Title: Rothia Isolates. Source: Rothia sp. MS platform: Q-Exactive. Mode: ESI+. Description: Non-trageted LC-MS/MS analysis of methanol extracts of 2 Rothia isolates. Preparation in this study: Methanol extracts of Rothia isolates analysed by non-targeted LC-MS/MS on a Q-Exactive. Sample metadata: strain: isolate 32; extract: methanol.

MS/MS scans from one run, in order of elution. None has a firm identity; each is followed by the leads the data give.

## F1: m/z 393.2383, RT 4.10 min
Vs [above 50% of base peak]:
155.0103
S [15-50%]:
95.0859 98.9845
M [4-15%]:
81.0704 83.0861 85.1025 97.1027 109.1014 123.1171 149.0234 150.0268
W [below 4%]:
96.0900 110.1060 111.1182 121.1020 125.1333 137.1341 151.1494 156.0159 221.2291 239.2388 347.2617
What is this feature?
Composition C19H38O6P+; not identified further. Confidence 0.99.

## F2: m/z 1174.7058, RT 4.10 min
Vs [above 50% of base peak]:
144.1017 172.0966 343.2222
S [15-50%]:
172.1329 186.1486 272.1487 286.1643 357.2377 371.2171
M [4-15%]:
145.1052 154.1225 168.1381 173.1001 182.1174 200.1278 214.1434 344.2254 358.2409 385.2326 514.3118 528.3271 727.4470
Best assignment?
Small ions: 172.1329 C9H18NO2+, 172.0966 C8H14NO3+, 154.1225 C9H16NO+, 144.1017 C7H14NO2+.

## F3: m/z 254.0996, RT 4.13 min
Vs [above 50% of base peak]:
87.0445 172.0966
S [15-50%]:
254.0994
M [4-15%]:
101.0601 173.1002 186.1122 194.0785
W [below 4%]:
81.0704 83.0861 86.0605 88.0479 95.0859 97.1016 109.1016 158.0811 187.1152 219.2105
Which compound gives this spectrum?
[M+Na]+ of C10H17NO5; best candidate, uncertain: 2-[acetyl(2-acetyloxyethyl)amino]ethyl acetate, CC(=O)OCCN(CCOC(C)=O)C(C)=O. Likely class: Carboxylic acids and derivatives. Confidence 0.65.
Chance of each structure for C10H17NO5 [M+Na]+: 65% 2-[acetyl(2-acetyloxyethyl)amino]ethyl acetate, CC(=O)OCCN(CCOC(C)=O)C(C)=O | 35% other

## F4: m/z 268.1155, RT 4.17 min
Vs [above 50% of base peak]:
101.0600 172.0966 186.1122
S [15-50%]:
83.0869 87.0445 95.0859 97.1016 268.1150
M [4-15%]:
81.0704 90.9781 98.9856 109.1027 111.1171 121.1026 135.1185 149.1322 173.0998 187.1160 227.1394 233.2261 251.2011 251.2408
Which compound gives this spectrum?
Small ions: 172.0966 C8H14NO3+, 101.0600 C5H9O2+, 97.1016 C7H13+, 95.0859 C7H11+, 87.0445 C4H7O2+.

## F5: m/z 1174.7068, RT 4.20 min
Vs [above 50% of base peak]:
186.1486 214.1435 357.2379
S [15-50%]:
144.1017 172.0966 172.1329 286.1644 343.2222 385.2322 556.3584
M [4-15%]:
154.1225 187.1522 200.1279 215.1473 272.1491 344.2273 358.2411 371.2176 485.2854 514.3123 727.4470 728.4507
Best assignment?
Small ions: 172.1329 C9H18NO2+, 172.0966 C8H14NO3+, 154.1225 C9H16NO+, 144.1017 C7H14NO2+.

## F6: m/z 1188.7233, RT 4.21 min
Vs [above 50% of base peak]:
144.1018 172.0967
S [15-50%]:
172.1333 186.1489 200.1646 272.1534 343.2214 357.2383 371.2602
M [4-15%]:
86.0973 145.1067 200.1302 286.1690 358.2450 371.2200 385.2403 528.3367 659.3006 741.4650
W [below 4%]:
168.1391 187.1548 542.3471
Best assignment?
Best ion formula, uncertain: C57H102N7O19+. Confidence 0.51.

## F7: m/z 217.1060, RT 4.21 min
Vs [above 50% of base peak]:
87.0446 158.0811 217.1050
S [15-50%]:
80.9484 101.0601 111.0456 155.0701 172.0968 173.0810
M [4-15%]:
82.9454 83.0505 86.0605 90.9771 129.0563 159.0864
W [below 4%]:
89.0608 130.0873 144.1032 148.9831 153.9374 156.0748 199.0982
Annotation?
Small ions: 173.0810 C8H13O4+, 172.0968 C8H14NO3+, 158.0811 C7H12NO3+, 155.0701 C8H11O3+, 87.0446 C4H7O2+.

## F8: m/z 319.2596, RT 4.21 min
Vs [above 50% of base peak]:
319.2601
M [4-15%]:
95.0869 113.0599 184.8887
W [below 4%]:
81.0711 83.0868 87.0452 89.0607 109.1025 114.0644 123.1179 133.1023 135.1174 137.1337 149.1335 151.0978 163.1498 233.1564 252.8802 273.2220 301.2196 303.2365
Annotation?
Best ion formula, uncertain: C19H36NaO2+.

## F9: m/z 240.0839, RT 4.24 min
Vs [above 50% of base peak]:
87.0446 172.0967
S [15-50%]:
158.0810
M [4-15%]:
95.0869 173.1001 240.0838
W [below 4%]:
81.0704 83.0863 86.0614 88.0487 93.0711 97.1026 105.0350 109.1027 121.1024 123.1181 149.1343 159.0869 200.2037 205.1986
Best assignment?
Small ions: 172.0967 C8H14NO3+, 158.0810 C7H12NO3+, 87.0446 C4H7O2+. Candidate ion formulas, none certain: C9H15NNaO5+ (49% of fragment height).

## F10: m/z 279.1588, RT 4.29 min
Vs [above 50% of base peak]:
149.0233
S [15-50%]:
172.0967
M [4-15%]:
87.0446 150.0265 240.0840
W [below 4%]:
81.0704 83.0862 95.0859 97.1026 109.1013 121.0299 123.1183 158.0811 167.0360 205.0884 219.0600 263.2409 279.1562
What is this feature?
Ion C16H23O4+, likely [M+H]+ of C16H22O4; structure open. Likely class: Benzene and substituted derivatives. Confidence 0.75.
Chance of each structure for C16H22O4 [M+H]+: 26% Dibutyl phthalate, CCCCOC(=O)c1ccccc1C(=O)OCCCC | 3% Diisobutyl phthalate, CC(C)COC(=O)c1ccccc1C(=O)OCC(C)C | 71% other

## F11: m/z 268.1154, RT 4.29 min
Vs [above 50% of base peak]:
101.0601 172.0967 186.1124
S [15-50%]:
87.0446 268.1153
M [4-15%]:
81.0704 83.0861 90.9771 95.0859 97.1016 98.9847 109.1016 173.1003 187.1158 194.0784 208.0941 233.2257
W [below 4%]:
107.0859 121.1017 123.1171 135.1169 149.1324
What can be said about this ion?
Small ions: 172.0967 C8H14NO3+, 101.0601 C5H9O2+, 95.0859 C7H11+, 87.0446 C4H7O2+, 81.0704 C6H9+. Candidate ion formulas, none certain: C11H19NNaO5+ (82% of fragment height).

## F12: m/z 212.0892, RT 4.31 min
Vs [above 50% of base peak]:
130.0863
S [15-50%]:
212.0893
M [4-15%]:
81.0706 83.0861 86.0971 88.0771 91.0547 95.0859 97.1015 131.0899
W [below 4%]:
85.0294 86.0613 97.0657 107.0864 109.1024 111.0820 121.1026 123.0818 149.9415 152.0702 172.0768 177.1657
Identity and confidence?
Ion C8H15NNaO4+, likely [M+Na]+ of C8H15NO4; structure open. Confidence 0.76.
Chance of each structure for C8H15NO4 [M+Na]+: 15% CC(=O)OCCN(CCO)C(C)=O (in silico) | 85% other

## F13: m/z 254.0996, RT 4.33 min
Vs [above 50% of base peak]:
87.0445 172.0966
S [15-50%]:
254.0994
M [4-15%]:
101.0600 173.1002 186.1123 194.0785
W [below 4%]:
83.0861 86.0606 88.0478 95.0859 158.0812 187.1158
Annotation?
[M+Na]+ of C10H17NO5; best candidate, uncertain: 2-[acetyl(2-acetyloxyethyl)amino]ethyl acetate, CC(=O)OCCN(CCOC(C)=O)C(C)=O. Confidence 0.65.
Chance of each structure for C10H17NO5 [M+Na]+: 65% 2-[acetyl(2-acetyloxyethyl)amino]ethyl acetate, CC(=O)OCCN(CCOC(C)=O)C(C)=O | 35% other

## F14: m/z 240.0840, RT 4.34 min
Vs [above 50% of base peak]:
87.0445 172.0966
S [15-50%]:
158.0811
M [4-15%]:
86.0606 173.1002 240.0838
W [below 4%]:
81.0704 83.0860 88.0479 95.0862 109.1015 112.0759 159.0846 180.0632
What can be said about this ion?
Small ions: 172.0966 C8H14NO3+, 158.0811 C7H12NO3+, 87.0445 C4H7O2+. Candidate ion formulas, none certain: C9H15NNaO5+ (80% of fragment height).

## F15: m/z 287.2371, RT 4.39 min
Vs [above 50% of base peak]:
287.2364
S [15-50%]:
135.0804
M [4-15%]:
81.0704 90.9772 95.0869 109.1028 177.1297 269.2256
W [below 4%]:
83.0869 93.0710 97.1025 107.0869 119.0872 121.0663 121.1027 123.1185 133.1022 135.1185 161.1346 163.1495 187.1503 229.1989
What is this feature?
Mass differences fit H2O to 269.2256. Ion C20H31O+, likely [M+H]+ of C20H30O; structure open.

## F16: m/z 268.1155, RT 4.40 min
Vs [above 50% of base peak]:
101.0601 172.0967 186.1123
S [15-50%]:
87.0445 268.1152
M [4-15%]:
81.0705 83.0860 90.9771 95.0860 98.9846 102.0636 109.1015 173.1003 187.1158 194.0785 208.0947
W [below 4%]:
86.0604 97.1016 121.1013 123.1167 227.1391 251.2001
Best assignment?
Small ions: 172.0967 C8H14NO3+, 101.0601 C5H9O2+, 95.0860 C7H11+, 87.0445 C4H7O2+, 83.0860 C6H11+. Candidate ion formulas, none certain: C11H19NNaO5+ (77% of fragment height).

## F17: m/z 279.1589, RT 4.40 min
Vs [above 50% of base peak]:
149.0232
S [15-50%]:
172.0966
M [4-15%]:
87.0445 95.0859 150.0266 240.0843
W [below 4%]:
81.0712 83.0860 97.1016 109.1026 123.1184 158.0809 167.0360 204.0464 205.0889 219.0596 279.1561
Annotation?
Ion C16H23O4+, likely [M+H]+ of C16H22O4; structure open. Confidence 0.75.
Chance of each structure for C16H22O4 [M+H]+: 26% Dibutyl phthalate, CCCCOC(=O)c1ccccc1C(=O)OCCCC | 3% Diisobutyl phthalate, CC(C)COC(=O)c1ccccc1C(=O)OCC(C)C | 71% other

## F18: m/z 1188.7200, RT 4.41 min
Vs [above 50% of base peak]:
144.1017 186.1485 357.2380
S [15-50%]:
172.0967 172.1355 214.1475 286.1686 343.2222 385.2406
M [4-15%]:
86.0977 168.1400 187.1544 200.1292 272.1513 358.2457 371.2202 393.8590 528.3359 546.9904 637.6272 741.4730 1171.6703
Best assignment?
Best ion formula, uncertain: C57H102N7O19+. Confidence 0.51.

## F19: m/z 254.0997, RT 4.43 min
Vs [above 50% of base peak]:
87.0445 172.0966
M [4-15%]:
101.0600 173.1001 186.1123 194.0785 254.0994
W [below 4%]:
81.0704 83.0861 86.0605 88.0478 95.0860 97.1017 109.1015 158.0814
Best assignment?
[M+Na]+ of C10H17NO5; best candidate, uncertain: 2-[acetyl(2-acetyloxyethyl)amino]ethyl acetate, CC(=O)OCCN(CCOC(C)=O)C(C)=O. Likely class: Carboxylic acids and derivatives. Confidence 0.65.
Chance of each structure for C10H17NO5 [M+Na]+: 65% 2-[acetyl(2-acetyloxyethyl)amino]ethyl acetate, CC(=O)OCCN(CCOC(C)=O)C(C)=O | 35% other

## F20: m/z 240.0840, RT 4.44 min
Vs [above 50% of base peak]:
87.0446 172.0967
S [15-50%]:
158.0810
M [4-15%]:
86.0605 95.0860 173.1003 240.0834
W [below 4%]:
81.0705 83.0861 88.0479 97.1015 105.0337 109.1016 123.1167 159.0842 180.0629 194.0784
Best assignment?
Small ions: 172.0967 C8H14NO3+, 158.0810 C7H12NO3+, 87.0446 C4H7O2+. Candidate ion formulas, none certain: C9H15NNaO5+ (85% of fragment height).

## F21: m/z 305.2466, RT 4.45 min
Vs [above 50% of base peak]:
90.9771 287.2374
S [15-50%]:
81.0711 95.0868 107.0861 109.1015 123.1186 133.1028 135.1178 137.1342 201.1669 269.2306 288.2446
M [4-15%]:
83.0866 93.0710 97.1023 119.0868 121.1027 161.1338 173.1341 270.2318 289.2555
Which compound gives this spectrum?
Mass differences fit H2O to 287.2374. Small ions: 109.1015 C8H13+.

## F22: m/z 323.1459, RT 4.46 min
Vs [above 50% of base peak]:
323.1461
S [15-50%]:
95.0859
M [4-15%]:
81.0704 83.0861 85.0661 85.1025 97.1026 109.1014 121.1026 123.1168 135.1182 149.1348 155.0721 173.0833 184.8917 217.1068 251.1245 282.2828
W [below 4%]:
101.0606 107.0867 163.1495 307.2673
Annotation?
Best ion formula, uncertain: C15H24NaO6+.
